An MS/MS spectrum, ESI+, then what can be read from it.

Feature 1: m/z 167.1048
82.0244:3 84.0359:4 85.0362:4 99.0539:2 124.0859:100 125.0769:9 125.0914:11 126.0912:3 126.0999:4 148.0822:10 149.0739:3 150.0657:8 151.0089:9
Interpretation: Best ion formula, uncertain: C6H11N6+. This scan alone may not settle the call. RT = 10.3 min

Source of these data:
Mass spectrometer: maXis
Study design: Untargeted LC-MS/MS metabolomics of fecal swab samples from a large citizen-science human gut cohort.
Run type: blank
Title: AmericanGut3K dataset
